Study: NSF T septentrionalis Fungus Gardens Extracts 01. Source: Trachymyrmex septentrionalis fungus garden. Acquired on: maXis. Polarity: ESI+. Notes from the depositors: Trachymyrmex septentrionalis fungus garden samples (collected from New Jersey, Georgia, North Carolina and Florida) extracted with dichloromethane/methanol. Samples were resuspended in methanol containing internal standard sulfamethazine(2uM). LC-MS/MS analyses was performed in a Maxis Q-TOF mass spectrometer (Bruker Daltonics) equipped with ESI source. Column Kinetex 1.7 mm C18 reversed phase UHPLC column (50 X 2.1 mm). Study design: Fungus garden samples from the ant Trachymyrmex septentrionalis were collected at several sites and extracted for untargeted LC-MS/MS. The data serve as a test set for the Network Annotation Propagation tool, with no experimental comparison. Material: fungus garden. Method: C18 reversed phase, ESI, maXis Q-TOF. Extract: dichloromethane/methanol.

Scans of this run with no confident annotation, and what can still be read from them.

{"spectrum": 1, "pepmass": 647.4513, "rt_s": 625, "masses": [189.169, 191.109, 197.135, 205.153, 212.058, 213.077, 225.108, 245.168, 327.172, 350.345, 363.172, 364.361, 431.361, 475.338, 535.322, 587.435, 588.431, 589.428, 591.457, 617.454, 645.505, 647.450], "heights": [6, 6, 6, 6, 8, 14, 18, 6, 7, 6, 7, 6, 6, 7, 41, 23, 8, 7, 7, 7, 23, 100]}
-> Tentative composition C36H64NaO8+. This scan alone may not settle the call.

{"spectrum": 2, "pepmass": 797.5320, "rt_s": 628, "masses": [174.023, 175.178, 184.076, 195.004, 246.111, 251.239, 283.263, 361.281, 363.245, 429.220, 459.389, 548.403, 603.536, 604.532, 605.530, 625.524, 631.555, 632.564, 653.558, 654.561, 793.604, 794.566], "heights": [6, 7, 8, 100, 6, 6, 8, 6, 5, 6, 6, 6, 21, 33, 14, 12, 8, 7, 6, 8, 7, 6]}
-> Tentative composition C42H79NaO10P+. Likely class: Glycerophospholipids.
Peaks: 603.536: C39H71O4+; 283.263: C18H35O2+

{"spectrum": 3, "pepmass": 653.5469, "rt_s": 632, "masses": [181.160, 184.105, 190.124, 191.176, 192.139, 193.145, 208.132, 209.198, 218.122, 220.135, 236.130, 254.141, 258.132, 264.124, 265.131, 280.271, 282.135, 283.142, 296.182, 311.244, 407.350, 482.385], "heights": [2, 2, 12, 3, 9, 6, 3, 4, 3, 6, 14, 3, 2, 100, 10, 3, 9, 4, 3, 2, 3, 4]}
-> Tentative composition C38H73N2O6+. This ion alone may not settle the call.

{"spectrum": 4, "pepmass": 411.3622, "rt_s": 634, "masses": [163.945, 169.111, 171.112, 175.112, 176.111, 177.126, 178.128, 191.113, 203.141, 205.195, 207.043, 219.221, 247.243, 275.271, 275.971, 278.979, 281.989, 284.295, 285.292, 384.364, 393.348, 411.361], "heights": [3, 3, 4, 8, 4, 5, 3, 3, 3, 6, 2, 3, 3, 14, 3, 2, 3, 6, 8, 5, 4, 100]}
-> Tentative composition C29H47O+. This scan alone may not settle the call.

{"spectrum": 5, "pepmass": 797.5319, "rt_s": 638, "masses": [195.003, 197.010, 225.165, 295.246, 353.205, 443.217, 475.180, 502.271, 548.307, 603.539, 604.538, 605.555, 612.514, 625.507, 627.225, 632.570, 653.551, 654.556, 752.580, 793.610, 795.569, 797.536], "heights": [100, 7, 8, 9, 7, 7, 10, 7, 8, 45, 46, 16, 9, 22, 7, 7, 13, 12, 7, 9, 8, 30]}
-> Tentative composition C42H79NaO10P+. Likely class: Glycerophospholipids.
Peaks: 797.536: precursor; 654.556: C41H75NaO4+•; 195.003: C3H9NaO6P+

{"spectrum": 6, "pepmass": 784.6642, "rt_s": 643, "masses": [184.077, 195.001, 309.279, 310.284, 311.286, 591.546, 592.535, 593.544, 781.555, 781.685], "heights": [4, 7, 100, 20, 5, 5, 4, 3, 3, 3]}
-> Tentative composition C46H90NO8+.
Chance of each structure for C46H86O8 [M+NH4]+: CCCCCCCCC=CCCCCCCCC(=O)OCCOCCOCCOCCOCCOC(=O)CCCCCCCC=CCCCCCCCC (in silico): 0.16; not listed: 0.84
Peaks: 309.279: C20H37O2+

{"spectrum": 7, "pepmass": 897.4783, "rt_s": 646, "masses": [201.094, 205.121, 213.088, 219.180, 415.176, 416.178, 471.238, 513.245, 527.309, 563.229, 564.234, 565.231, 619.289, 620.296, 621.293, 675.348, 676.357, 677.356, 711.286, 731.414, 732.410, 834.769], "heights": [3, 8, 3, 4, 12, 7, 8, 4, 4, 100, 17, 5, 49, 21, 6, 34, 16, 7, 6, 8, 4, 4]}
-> Tentative composition C53H69O12+.
Chance of each structure for C53H68O12 [M+H]+: CC(C)(C)c1cc(CCC(=O)OCC(COC(=O)CCc2ccc(O)cc2)(COC(=O)CCc2ccc(O)cc2)COC(=O)CCc2cc(C(C)(C)C)c(O)c(C(C)(C)C)c2)ccc1O (in silico): 0.14; not listed: 0.86
Peaks: 731.414: C44H59O9+; 677.356: C36H53O12+; 676.357: C40H52O9+•; 620.296: C36H44O9+•; 619.289: C36H43O9+; 563.229: C32H35O9+; 471.238: C27H35O7+; 415.176: C23H27O7+

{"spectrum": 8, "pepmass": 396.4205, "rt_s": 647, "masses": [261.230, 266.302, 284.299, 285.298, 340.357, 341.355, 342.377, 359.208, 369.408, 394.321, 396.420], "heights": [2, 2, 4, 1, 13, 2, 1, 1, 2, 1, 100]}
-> Likely formula C26H53NO ([M+H]+, ion C26H54NO+). This scan alone may not settle the call.
Chance of each structure for C26H53NO [M+H]+: N,N-dibutyloctadecanamide, CCCCCCCCCCCCCCCCCC(=O)N(CCCC)CCCC: 0.17; N,N-bis(2-methylpropyl)octadecanamide, CCCCCCCCCCCCCCCCCC(=O)N(CC(C)C)CC(C)C: 0.07; 16-methyl-N-octylheptadecanamide, CCCCCCCCNC(=O)CCCCCCCCCCCCCCC(C)C: 0.03; not listed: 0.73
Peaks: 396.420: precursor; 369.408: C25H53O+ loss of HCN; 340.357: C22H46NO+ loss of C4H8

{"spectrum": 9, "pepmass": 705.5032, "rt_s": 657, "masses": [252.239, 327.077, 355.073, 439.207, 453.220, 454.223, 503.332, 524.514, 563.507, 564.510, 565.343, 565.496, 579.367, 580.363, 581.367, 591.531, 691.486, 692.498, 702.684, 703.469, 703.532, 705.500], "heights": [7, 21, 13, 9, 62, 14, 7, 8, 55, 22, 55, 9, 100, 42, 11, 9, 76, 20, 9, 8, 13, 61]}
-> Tentative composition C45H70O4P+. This scan alone may not settle the call.

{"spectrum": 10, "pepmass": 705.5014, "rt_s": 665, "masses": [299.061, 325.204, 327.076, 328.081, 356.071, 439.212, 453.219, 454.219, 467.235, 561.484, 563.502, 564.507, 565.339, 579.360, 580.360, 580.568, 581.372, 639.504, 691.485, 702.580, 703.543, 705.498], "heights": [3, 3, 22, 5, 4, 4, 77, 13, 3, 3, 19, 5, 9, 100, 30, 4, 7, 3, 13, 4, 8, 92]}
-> Tentative composition C45H70O4P+.
Chance of each structure for C45H69O4P [M+H]+: tris(4-nonylphenyl) phosphate, CCCCCCCCCc1ccc(OP(=O)(Oc2ccc(CCCCCCCCC)cc2)Oc2ccc(CCCCCCCCC)cc2)cc1: 0.09; tris(2-nonylphenyl) phosphate, CCCCCCCCCc1ccccc1OP(=O)(Oc1ccccc1CCCCCCCCC)Oc1ccccc1CCCCCCCCC: 0.04; not listed: 0.87
Peaks: 705.498: precursor; 691.485: C44H68O4P+ loss of CH2; 579.360: C36H52O4P+; 453.219: C27H34O4P+; 327.076: C18H16O4P+

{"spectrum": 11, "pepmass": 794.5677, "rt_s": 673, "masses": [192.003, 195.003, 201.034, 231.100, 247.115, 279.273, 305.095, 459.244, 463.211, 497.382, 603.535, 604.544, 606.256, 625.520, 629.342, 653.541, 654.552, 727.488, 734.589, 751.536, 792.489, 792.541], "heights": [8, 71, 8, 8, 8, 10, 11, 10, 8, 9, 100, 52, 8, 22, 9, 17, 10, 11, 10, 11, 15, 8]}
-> Tentatively the lipid PE 40:5 (C45H80NO8P, [M+H]+).
Peaks: 625.520: C41H69O4+; 603.535: C39H71O4+; 231.100: C7H20O6P+

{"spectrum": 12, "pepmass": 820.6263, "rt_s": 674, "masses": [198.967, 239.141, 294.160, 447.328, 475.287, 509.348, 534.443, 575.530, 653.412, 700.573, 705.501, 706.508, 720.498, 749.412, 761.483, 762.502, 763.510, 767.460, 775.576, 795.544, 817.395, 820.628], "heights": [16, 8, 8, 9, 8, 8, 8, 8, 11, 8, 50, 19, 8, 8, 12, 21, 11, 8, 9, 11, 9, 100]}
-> Composition C46H87NNaO9+; not identified further. This ion alone may not settle the call.

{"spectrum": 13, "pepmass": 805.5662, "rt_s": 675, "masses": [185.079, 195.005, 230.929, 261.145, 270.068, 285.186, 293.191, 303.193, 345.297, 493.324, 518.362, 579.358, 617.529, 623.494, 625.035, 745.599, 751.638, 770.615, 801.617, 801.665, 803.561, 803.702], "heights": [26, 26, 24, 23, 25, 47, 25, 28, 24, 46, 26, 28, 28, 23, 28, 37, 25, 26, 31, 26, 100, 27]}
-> Tentative composition C42H82N2O10P+. This ion alone may not settle the call.

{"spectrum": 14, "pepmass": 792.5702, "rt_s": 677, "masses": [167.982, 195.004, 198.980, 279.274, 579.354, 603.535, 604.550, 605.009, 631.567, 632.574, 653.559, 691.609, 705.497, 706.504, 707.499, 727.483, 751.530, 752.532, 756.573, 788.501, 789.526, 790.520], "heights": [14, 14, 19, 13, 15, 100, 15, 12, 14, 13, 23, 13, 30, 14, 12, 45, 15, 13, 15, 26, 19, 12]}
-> Tentative composition C42H83NO10P+. This ion alone may not settle the call.

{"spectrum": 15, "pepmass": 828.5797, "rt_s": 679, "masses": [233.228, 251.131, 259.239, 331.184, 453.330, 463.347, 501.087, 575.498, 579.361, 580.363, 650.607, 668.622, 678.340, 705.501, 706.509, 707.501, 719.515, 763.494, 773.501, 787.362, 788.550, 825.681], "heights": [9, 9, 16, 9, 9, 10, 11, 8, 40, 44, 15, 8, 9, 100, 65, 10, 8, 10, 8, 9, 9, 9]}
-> Reads as siloxane background ion. This scan alone may not settle the call.
